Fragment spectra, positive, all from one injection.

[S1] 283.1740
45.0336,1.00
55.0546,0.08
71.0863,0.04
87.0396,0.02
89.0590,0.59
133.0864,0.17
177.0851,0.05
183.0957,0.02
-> [M+H]+ of C12H26O7; best candidate, uncertain: Hexaethylene glycol, OCCOCCOCCOCCOCCOCCO. Class: Organooxygen compounds. RT = 23.9 min.
Peaks: m/z 133.0864 C6H13O3+; m/z 89.0590 C4H9O2+; m/z 71.0863 C5H11+; m/z 55.0546 C4H7+; m/z 45.0336 C2H5O+
Structure candidates for C12H26O7 [M+H]+, most likely first: 69% Hexaethylene glycol, OCCOCCOCCOCCOCCOCCO; 31% not listed

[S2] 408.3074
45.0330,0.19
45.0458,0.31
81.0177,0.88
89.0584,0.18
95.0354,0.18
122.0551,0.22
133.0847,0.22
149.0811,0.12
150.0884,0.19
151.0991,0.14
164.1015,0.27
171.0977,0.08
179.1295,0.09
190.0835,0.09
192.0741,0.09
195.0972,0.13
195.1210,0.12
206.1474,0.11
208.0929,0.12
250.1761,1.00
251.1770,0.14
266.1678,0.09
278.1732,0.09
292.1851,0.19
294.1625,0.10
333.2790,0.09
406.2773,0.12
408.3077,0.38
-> Tentative composition C24H42NO4+. This spectrum alone may not be enough to confirm it. Some main peaks are unassigned, so the spectrum may be mixed. RT = 23.9 min

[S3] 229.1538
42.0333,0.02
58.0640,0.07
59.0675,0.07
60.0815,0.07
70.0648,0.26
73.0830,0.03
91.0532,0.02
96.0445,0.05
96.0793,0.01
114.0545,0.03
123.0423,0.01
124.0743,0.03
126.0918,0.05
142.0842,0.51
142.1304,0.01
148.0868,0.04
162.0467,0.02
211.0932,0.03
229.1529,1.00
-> Composition C11H21N2O3+; not identified further. RT = 24.0 min

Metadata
Sample origin: Homo sapiens
Acquired on: 6545 Q-TOF LC/MS
Sample: dose: 5 uL injection
Title: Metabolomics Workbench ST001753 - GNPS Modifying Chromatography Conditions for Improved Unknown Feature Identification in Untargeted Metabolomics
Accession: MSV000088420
